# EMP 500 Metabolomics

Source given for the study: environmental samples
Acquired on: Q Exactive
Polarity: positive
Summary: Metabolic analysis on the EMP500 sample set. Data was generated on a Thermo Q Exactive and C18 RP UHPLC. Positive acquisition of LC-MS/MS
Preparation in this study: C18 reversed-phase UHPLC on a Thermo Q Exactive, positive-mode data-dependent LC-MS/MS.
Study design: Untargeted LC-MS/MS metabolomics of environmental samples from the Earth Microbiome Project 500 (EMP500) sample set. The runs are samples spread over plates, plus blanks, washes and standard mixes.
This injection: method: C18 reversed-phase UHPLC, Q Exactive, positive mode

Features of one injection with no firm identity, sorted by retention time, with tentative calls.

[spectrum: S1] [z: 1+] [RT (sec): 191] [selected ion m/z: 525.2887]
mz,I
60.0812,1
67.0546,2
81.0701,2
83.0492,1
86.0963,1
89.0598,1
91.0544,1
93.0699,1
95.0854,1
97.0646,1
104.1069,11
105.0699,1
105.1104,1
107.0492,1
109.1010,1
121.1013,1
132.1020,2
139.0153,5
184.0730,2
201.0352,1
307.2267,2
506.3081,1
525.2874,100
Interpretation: Composition C22H46NaO12+; not identified further. Another ion of the same compound would help confirm this. Confidence 0.95.
Annotated peaks: 67.0546: C5H7+; 81.0701: C6H9+; 83.0492: C5H7O+; 89.0598: C4H9O2+; 91.0544: C7H7+; 93.0699: C7H9+; 95.0854: C7H11+; 97.0646: C6H9O+; 105.0699: C8H9+; 107.0492: C7H7O+; 109.1010: C8H13+; 121.1013: C9H13+; 184.0730: C9H12O4+•; 307.2267: C19H31O3+; 525.2874: precursor

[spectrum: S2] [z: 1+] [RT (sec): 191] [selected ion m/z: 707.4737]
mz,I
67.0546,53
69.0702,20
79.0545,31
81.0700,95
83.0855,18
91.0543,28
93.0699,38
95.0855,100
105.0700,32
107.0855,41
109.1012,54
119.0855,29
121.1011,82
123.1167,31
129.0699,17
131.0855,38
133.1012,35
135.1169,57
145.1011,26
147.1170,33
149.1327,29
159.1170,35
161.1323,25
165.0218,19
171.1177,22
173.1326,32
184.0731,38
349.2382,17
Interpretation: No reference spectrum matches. Formula candidates: C39H68N2O7P+, score 0.09. By mass alone: 173.1326 C13H17+, 161.1323 C12H17+, 159.1170 C12H15+, 149.1327 C11H17+, 147.1170 C11H15+, 145.1011 C11H13+, 135.1169 C10H15+, 131.0855 C10H11+, 129.0699 C10H9+, 123.1167 C9H15+, 121.1011 C9H13+, 119.0855 C9H11+, 109.1012 C8H13+, 107.0855 C8H11+, 105.0700 C8H9+, 95.0855 C7H11+, 93.0699 C7H9+, 91.0543 C7H7+, 83.0855 C6H11+, 81.0700 C6H9+, 79.0545 C6H7+, 69.0702 C5H9+, 67.0546 C5H7+.

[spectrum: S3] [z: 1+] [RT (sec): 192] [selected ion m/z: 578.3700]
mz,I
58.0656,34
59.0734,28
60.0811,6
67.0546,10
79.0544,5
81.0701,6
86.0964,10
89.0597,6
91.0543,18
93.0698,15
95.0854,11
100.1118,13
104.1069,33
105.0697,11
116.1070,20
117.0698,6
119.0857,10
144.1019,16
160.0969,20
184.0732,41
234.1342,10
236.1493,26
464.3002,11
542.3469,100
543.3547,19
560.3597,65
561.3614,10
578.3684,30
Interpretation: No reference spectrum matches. Formula candidates: C32H52NO8+, score 0.77; C27H57NNaO8S+, score 0.15. Under C32H52NO8+: fragment formulas: 560.3597 C32H50NO7+, 542.3469 C32H48NO6+, 464.3002 C26H42NO6+, 236.1493 C10H22NO5+, 234.1342 C10H20NO5+, 160.0969 C7H14NO3+, 144.1019 C7H14NO2+, 119.0857 C9H11+, 117.0698 C9H9+, 116.1070 C6H14NO+, 105.0697 C8H9+, 104.1069 C5H14NO+, 100.1118 C6H14N+, 95.0854 C7H11+, 93.0698 C7H9+, 91.0543 C7H7+, 86.0964 C5H12N+, 81.0701 C6H9+, 79.0544 C6H7+, 67.0546 C5H7+, 60.0811 C3H10N+, 58.0656 C3H8N+. Losses from the precursor: H2O to 560.3597.

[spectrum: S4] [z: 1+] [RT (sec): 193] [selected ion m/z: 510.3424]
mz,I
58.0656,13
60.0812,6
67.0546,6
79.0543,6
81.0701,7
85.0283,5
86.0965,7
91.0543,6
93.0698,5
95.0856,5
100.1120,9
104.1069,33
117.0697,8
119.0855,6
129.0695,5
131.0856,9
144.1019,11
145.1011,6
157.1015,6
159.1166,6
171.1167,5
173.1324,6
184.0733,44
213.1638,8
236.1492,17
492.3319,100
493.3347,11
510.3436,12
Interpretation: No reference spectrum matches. No confident formula. Losses from the precursor: H2O to 492.3319. By mass alone: 173.1324 C13H17+, 171.1167 C13H15+, 159.1166 C12H15+, 157.1015 C12H13+, 145.1011 C11H13+, 144.1019 C7H14NO2+, 131.0856 C10H11+, 129.0695 C10H9+, 119.0855 C9H11+, 117.0697 C9H9+, 104.1069 C5H14NO+, 100.1120 C6H14N+, 95.0856 C7H11+, 93.0698 C7H9+, 91.0543 C7H7+, 86.0965 C5H12N+, 85.0283 C4H5O2+, 81.0701 C6H9+, 79.0543 C6H7+, 67.0546 C5H7+, 60.0812 C3H10N+, 58.0656 C3H8N+.

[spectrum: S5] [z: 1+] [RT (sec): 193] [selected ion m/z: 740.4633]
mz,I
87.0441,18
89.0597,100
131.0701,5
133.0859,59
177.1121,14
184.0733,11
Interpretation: Likely HO-PEG16-OH, OCCOCCOCCOCCOCCOCCOCCOCCOCCOCCOCCOCCOCCOCCOCCOCCO (C32H66O17, [M+NH4]+). Class: Organooxygen compounds. Confidence 0.83.
Possible structures for C32H66O17 [M+NH4]+ (probability): 0.83 HO-PEG16-OH, OCCOCCOCCOCCOCCOCCOCCOCCOCCOCCOCCOCCOCCOCCOCCOCCO; 0.17 other
Annotated peaks: 87.0441: C4H7O2+; 89.0597: C4H9O2+ from *CCOCCO; 131.0701: C6H11O3+; 177.1121: C8H17O4+ from *CCOCCOCCOCCO; 184.0733: C9H12O4+•

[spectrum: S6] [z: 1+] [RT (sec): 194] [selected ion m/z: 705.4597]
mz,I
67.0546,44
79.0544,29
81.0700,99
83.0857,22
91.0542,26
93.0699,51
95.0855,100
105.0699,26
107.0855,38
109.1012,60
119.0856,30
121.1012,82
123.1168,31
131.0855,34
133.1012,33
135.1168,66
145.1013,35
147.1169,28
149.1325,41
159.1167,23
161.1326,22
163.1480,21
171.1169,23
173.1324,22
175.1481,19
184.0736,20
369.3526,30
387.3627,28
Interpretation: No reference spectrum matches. Formula candidates: C40H65O10+, score 0.11. By mass alone: 173.1324 C13H17+, 171.1169 C13H15+, 163.1480 C12H19+, 161.1326 C12H17+, 159.1167 C12H15+, 149.1325 C11H17+, 147.1169 C11H15+, 145.1013 C11H13+, 135.1168 C10H15+, 131.0855 C10H11+, 123.1168 C9H15+, 121.1012 C9H13+, 119.0856 C9H11+, 109.1012 C8H13+, 107.0855 C8H11+, 105.0699 C8H9+, 95.0855 C7H11+, 93.0699 C7H9+, 91.0542 C7H7+, 83.0857 C6H11+, 81.0700 C6H9+, 79.0544 C6H7+, 67.0546 C5H7+.

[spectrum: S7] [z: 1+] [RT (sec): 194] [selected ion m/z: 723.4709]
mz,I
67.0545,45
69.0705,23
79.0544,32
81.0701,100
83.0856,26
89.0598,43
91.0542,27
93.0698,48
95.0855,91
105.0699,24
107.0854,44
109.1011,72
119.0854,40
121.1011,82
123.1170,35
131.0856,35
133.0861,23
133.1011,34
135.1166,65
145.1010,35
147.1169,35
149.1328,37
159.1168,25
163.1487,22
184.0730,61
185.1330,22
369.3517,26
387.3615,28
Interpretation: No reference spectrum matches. Formula candidates: C39H68N2O8P+, score 0.14. By mass alone: 163.1487 C12H19+, 159.1168 C12H15+, 149.1328 C11H17+, 147.1169 C11H15+, 145.1010 C11H13+, 135.1166 C10H15+, 131.0856 C10H11+, 123.1170 C9H15+, 121.1011 C9H13+, 119.0854 C9H11+, 109.1011 C8H13+, 107.0854 C8H11+, 105.0699 C8H9+, 95.0855 C7H11+, 93.0698 C7H9+, 91.0542 C7H7+, 89.0598 C4H9O2+, 83.0856 C6H11+, 81.0701 C6H9+, 79.0544 C6H7+, 69.0705 C5H9+, 67.0545 C5H7+.

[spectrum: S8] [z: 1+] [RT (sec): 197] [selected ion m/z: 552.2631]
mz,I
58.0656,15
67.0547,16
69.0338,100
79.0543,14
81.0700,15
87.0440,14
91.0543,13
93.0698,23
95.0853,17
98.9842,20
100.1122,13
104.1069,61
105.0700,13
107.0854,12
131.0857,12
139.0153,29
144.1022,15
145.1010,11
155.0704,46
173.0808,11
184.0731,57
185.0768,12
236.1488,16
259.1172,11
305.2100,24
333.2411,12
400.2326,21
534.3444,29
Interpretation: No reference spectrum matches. Formula candidates: C28H44NO6P2+, score 0.17. By mass alone: 155.0704 C8H11O3+, 145.1010 C11H13+, 144.1022 C7H14NO2+, 131.0857 C10H11+, 107.0854 C8H11+, 105.0700 C8H9+, 104.1069 C5H14NO+, 100.1122 C6H14N+, 95.0853 C7H11+, 93.0698 C7H9+, 91.0543 C7H7+, 87.0440 C4H7O2+, 81.0700 C6H9+, 79.0543 C6H7+, 69.0338 C4H5O+, 67.0547 C5H7+, 58.0656 C3H8N+.

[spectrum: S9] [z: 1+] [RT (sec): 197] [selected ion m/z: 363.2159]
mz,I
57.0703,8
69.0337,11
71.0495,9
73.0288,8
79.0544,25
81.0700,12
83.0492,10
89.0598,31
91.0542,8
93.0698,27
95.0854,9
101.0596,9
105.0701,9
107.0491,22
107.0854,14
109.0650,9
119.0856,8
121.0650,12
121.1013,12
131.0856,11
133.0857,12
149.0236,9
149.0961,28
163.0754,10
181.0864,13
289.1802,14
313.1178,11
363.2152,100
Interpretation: Ion C21H31O5+, likely [M+H]+ of C21H30O5; structure open. Confidence 0.90.
Annotated peaks: 57.0703: C4H9+; 69.0337: C4H5O+; 71.0495: C4H7O+; 73.0288: C3H5O2+; 79.0544: C6H7+; 81.0700: C6H9+; 83.0492: C5H7O+; 91.0542: C7H7+; 93.0698: C7H9+; 95.0854: C7H11+; 101.0596: C5H9O2+; 105.0701: C8H9+; 107.0491: C7H7O+; 107.0854: C8H11+; 109.0650: C7H9O+; 119.0856: C9H11+; 121.0650: C8H9O+; 121.1013: C9H13+; 131.0856: C10H11+; 149.0236: C8H5O3+; 149.0961: C10H13O+; 163.0754: C10H11O2+; 181.0864: C10H13O3+; 289.1802: C18H25O3+; 363.2152: precursor

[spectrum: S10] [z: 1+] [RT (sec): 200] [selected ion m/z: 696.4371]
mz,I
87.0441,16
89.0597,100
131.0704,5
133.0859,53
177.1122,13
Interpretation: Likely HO-PEG15-OH, OCCOCCOCCOCCOCCOCCOCCOCCOCCOCCOCCOCCOCCOCCOCCO (C30H62O16, [M+NH4]+). Class: Organooxygen compounds. Confidence 0.89.
Possible structures for C30H62O16 [M+NH4]+ (probability): 0.89 HO-PEG15-OH, OCCOCCOCCOCCOCCOCCOCCOCCOCCOCCOCCOCCOCCOCCOCCO; 0.11 other
Annotated peaks: 87.0441: C4H7O2+; 89.0597: C4H9O2+ from *CCOCCO; 131.0704: C6H11O3+; 177.1122: C8H17O4+ from *CCOCCOCCOCCO

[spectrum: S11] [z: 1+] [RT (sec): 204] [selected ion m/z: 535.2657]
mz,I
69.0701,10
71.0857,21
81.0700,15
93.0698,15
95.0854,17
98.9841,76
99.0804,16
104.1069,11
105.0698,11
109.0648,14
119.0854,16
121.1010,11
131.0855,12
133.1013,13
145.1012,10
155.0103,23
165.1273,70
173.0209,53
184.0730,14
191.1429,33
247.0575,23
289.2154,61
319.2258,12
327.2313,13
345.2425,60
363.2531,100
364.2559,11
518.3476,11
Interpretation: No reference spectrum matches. No confident formula. By mass alone: 165.1273 C11H17O+, 145.1012 C11H13+, 131.0855 C10H11+, 121.1010 C9H13+, 119.0854 C9H11+, 109.0648 C7H9O+, 105.0698 C8H9+, 104.1069 C5H14NO+, 99.0804 C6H11O+, 95.0854 C7H11+, 93.0698 C7H9+, 81.0700 C6H9+, 71.0857 C5H11+, 69.0701 C5H9+.

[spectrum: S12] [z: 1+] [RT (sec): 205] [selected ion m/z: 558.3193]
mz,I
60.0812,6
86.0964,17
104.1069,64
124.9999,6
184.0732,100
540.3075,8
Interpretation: A weak lead: LPC 20:5;O, C28H48NO8P, [M+H]+. Confidence 0.67.
Annotated peaks: 60.0812: C3H10N+; 86.0964: C5H12N+; 104.1069: C5H14NO+; 124.9999: C2H6O4P+; 184.0732: C5H15NO4P+; 540.3075: C28H47NO7P+

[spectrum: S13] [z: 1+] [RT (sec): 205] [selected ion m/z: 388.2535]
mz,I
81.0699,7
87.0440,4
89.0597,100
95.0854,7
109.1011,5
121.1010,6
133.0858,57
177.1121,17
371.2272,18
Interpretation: Likely Octaethylene glycol, OCCOCCOCCOCCOCCOCCOCCOCCO (C16H34O9, [M+NH4]+). Confidence 0.87.
Possible structures for C16H34O9 [M+NH4]+ (probability): 0.87 Octaethylene glycol, OCCOCCOCCOCCOCCOCCOCCOCCO; 0.13 other
Annotated peaks: 81.0699: C6H9+; 87.0440: C4H7O2+; 89.0597: C4H9O2+ from *CCOCCO; 95.0854: C7H11+; 109.1011: C8H13+; 121.1010: C9H13+; 177.1121: C8H17O4+ from *CCOCCOCCOCCO; 371.2272: C16H35O9+

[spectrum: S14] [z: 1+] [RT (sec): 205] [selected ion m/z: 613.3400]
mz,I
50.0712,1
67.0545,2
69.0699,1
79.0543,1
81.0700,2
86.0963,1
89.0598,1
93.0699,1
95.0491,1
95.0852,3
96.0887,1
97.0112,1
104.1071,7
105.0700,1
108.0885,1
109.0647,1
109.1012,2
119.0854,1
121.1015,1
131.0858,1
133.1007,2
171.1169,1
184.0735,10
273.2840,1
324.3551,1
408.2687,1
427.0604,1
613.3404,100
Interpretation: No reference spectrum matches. No confident formula. By mass alone: 171.1169 C13H15+, 131.0858 C10H11+, 121.1015 C9H13+, 119.0854 C9H11+, 109.1012 C8H13+, 109.0647 C7H9O+, 105.0700 C8H9+, 104.1071 C5H14NO+, 95.0852 C7H11+, 95.0491 C6H7O+, 93.0699 C7H9+, 89.0598 C4H9O2+, 86.0963 C5H12N+, 81.0700 C6H9+, 79.0543 C6H7+, 69.0699 C5H9+, 67.0545 C5H7+.

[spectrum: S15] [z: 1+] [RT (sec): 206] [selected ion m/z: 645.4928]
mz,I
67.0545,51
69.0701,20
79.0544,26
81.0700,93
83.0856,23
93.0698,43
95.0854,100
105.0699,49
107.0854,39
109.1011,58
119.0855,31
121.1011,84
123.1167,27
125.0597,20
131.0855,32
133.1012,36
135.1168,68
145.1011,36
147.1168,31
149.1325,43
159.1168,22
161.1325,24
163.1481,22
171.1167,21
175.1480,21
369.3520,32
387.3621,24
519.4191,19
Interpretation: Tentative composition C36H69O9+. Another ion of the same compound would help confirm this. Confidence 0.73.
Annotated peaks: 67.0545: C5H7+; 69.0701: C5H9+; 79.0544: C6H7+; 81.0700: C6H9+; 83.0856: C6H11+; 93.0698: C7H9+; 95.0854: C7H11+; 105.0699: C8H9+; 107.0854: C8H11+; 109.1011: C8H13+; 119.0855: C9H11+; 121.1011: C9H13+; 123.1167: C9H15+; 125.0597: C7H9O2+; 131.0855: C10H11+; 135.1168: C10H15+; 145.1011: C11H13+; 147.1168: C11H15+; 149.1325: C11H17+; 159.1168: C12H15+; 161.1325: C12H17+; 163.1481: C12H19+; 171.1167: C13H15+; 175.1480: C13H19+

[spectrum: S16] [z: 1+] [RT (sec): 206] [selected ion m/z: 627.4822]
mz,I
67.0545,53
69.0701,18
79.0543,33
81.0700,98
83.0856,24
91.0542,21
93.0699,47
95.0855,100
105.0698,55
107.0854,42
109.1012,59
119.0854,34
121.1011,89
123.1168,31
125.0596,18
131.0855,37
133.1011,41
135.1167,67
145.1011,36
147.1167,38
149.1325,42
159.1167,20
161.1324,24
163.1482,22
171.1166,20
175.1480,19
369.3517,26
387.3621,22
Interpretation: Ion C36H67O8+, likely [M+H]+ of C36H66O8; structure open. Confidence 0.83.
Annotated peaks: 67.0545: C5H7+; 69.0701: C5H9+; 79.0543: C6H7+; 81.0700: C6H9+; 83.0856: C6H11+; 91.0542: C7H7+; 93.0699: C7H9+; 95.0855: C7H11+; 105.0698: C8H9+; 107.0854: C8H11+; 109.1012: C8H13+; 119.0854: C9H11+; 121.1011: C9H13+; 123.1168: C9H15+; 125.0596: C7H9O2+; 131.0855: C10H11+; 135.1167: C10H15+; 145.1011: C11H13+; 147.1167: C11H15+; 149.1325: C11H17+; 159.1167: C12H15+; 161.1324: C12H17+; 163.1482: C12H19+; 171.1166: C13H15+; 175.1480: C13H19+; 387.3621: C27H47O+

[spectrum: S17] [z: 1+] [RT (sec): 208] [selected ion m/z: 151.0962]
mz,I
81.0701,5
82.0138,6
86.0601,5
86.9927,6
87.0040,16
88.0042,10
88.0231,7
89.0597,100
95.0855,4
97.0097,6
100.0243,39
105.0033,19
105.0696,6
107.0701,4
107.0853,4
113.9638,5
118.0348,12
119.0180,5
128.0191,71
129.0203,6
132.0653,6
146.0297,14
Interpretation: Likely Triethylene glycol, OCCOCCOCCO (C6H14O4, [M+H]+). Some main peaks are unassigned, so the spectrum may be mixed.

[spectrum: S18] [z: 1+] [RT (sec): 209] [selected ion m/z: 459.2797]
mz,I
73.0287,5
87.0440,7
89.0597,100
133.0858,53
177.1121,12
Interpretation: [M+H]+ of C20H42O11; best candidate, uncertain: decaethylene glycol, OCCOCCOCCOCCOCCOCCOCCOCCOCCOCCO. Class: Organooxygen compounds. Confidence 0.67.
Possible structures for C20H42O11 [M+H]+ (probability): 0.67 decaethylene glycol, OCCOCCOCCOCCOCCOCCOCCOCCOCCOCCO; 0.33 other
Annotated peaks: 73.0287: C3H5O2+; 87.0440: C4H7O2+; 89.0597: C4H9O2+; 177.1121: C8H17O4+

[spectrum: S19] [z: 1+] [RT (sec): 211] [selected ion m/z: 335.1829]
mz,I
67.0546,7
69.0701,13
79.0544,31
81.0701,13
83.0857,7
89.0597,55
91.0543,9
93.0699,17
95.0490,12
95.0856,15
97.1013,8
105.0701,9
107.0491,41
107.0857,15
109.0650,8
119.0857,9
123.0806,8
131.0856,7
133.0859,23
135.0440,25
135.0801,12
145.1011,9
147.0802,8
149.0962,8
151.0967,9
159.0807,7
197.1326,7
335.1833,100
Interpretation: Ion C17H28NaO5+, likely [M+Na]+ of C17H28O5; structure open. A better scan would help confirm this. Confidence 0.76.
Annotated peaks: 67.0546: C5H7+; 69.0701: C5H9+; 79.0544: C6H7+; 81.0701: C6H9+; 83.0857: C6H11+; 91.0543: C7H7+; 93.0699: C7H9+; 95.0490: C6H7O+; 95.0856: C7H11+; 97.1013: C7H13+; 105.0701: C8H9+; 107.0491: C7H7O+; 107.0857: C8H11+; 109.0650: C7H9O+; 119.0857: C9H11+; 123.0806: C8H11O+; 131.0856: C10H11+; 135.0440: C8H7O2+; 135.0801: C9H11O+; 145.1011: C11H13+; 147.0802: C10H11O+; 149.0962: C10H13O+; 151.0967: C6H15O4+; 159.0807: C11H11O+; 197.1326: C15H17+; 335.1833: precursor
